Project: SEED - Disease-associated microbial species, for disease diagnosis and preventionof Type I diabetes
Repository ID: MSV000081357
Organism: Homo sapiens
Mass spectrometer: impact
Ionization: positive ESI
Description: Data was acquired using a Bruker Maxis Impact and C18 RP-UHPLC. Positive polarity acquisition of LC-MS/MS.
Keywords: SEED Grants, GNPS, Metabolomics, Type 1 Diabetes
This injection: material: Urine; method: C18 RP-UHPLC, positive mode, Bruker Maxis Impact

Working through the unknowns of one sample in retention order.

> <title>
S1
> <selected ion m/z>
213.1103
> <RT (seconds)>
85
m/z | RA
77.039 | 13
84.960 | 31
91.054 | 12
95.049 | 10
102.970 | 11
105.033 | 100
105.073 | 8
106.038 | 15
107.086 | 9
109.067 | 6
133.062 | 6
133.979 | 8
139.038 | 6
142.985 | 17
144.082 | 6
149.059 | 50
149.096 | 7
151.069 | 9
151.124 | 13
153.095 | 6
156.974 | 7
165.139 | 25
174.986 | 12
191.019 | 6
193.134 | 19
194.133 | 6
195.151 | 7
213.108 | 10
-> Tentative composition C11H17O4+. A better scan would help confirm this.
Fragment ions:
77.039 C6H5+
91.054 C7H7+
95.049 C6H7O+
105.033 C7H5O+
107.086 C8H11+
109.067 C7H9O+
139.038 C7H7O3+ (C4H10O lost)
149.059 C9H9O2+ (C2H8O2 lost)
149.096 C10H13O+ (CH2O2 + H2O lost)

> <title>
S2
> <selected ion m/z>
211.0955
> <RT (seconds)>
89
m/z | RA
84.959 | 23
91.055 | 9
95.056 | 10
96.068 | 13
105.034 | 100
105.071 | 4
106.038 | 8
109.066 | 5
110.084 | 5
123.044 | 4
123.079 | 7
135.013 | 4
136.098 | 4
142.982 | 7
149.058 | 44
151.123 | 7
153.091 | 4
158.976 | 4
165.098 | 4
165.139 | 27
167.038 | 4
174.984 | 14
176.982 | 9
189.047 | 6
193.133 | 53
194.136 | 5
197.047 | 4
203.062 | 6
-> Composition C11H15O4+; not identified further. A better scan would help confirm this.
Fragment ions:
91.055 C7H7+
105.034 C7H5O+
105.071 C8H9+
109.066 C7H9O+
123.079 C8H11O+ (C3H4O3 lost)
149.058 C9H9O2+ (C2H6O2 lost)
Chance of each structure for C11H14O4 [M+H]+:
2-(2-Hydroxyethoxy)ethyl benzoate, O=C(OCCOCCO)c1ccccc1 (0.21)
none of these (0.79)

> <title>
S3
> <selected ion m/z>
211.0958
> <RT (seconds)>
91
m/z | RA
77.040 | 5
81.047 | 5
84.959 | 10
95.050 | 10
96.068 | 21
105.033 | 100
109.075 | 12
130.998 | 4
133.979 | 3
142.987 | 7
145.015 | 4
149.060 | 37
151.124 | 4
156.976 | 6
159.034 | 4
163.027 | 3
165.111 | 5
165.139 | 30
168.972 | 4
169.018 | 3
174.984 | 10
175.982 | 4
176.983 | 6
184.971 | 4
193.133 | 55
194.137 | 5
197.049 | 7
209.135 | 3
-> Composition C11H15O4+; not identified further. A better scan would help confirm this.
Fragment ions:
77.040 C6H5+
95.050 C6H7O+
105.033 C7H5O+
149.060 C9H9O2+ (C2H6O2 lost)
Chance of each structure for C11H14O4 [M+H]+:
2-(2-Hydroxyethoxy)ethyl benzoate, O=C(OCCOCCO)c1ccccc1 (0.21)
none of these (0.79)

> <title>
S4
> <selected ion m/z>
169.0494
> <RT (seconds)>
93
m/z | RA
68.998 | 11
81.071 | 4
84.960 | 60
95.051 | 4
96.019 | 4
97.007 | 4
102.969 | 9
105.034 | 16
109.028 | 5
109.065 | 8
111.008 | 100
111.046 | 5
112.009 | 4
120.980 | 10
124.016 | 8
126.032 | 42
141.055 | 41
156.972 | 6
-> [M+H]+ of C8H8O4; best candidate, uncertain: 2,6-Dimethoxyquinone, COC1=CC(=O)C=C(OC)C1=O. Class: Organooxygen compounds.
Fragment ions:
68.998 C3HO2+
81.071 C6H9+ (C2O4 lost)
95.051 C6H7O+ (C2H2O3 lost)
105.034 C7H5O+ (CH2O2 + H2O lost)
109.028 C6H5O2+ (C2H4O2 lost)
111.008 C5H3O3+ (C3H6O lost)
111.046 C6H7O2+ (C2H2O2 lost)
141.055 C7H9O3+ (CO lost)
Chance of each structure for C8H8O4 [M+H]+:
2,6-Dimethoxyquinone, COC1=CC(=O)C=C(OC)C1=O (0.58)
2,5-Dimethoxy-1,4-benzoquinone, COC1=CC(=O)C(OC)=CC1=O (0.14)
4,5-dimethoxycyclohexa-3,5-diene-1,2-dione, COC1=CC(=O)C(=O)C=C1OC (0.05)
3,5-dimethoxycyclohexa-3,5-diene-1,2-dione, COC1=CC(=O)C(=O)C(OC)=C1 (0.04)
none of these (0.19)

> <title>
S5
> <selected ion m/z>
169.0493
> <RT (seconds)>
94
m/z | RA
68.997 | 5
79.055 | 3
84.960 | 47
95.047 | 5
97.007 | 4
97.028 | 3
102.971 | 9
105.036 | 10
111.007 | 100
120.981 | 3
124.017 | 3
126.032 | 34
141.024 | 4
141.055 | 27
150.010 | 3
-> [M+H]+ of C8H8O4; best candidate, uncertain: 2,6-Dimethoxyquinone, COC1=CC(=O)C=C(OC)C1=O. Class: Organooxygen compounds.
Fragment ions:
68.997 C3HO2+
111.007 C5H3O3+ (C3H6O lost)
141.055 C7H9O3+ (CO lost)
Chance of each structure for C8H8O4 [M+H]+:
2,6-Dimethoxyquinone, COC1=CC(=O)C=C(OC)C1=O (0.58)
2,5-Dimethoxy-1,4-benzoquinone, COC1=CC(=O)C(OC)=CC1=O (0.14)
4,5-dimethoxycyclohexa-3,5-diene-1,2-dione, COC1=CC(=O)C(=O)C=C1OC (0.05)
3,5-dimethoxycyclohexa-3,5-diene-1,2-dione, COC1=CC(=O)C(=O)C(OC)=C1 (0.04)
none of these (0.19)

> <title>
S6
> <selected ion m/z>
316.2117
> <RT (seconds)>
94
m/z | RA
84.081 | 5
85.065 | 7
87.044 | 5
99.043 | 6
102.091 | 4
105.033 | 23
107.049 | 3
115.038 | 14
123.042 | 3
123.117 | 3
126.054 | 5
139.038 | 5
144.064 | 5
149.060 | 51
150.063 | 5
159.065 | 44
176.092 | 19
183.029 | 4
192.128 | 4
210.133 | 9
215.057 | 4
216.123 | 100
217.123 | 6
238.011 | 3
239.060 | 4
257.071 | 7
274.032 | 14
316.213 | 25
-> [M+H]+ of C16H29NO5; a weak lead is COC(=O)CCC(=O)OCCN1C(C)(C)CC(O)CC1(C)C or something close to it.
Fragment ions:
84.081 C5H10N+
85.065 C5H9O+
87.044 C4H7O2+
99.043 C5H7O2+
102.091 C5H12NO+
105.033 C7H5O+
115.038 C5H7O3+
126.054 C6H8NO2+
139.038 C7H7O3+
144.064 C6H10NO3+
149.060 C9H9O2+
159.065 C7H11O4+
176.092 C7H14NO4+
210.133 C8H20NO5+
216.123 C10H18NO4+
316.213 C16H30NO5+ precursor
Chance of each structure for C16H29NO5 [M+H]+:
COC(=O)CCC(=O)OCCN1C(C)(C)CC(O)CC1(C)C (0.41)
C=C(CC(=O)OC)OOCCN1C(C)(C)CC(O)CC1(C)C (0.07)
COC(=O)CCC(=O)OCCN1C(C)(C)CCC(O)C1(C)C (0.05)
none of these (0.47)

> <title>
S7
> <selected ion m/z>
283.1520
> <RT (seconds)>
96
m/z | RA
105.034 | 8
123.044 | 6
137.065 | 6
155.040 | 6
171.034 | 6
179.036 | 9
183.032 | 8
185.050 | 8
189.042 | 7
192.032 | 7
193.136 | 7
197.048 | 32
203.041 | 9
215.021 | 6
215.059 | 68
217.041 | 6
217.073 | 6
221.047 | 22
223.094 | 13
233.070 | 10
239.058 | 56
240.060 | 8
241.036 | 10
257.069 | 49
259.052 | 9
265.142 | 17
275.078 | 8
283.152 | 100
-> Tentative composition C13H24NaO5+. Much of the strong signal is not assigned to this ion.

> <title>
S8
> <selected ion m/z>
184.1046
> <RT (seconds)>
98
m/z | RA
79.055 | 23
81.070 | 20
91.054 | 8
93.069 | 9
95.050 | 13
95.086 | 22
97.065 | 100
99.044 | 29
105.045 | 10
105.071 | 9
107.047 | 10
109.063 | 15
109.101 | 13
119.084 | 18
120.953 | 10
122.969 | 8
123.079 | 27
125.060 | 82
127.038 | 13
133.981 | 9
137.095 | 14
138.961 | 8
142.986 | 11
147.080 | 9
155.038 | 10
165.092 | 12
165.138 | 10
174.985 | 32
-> No formula scored well. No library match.
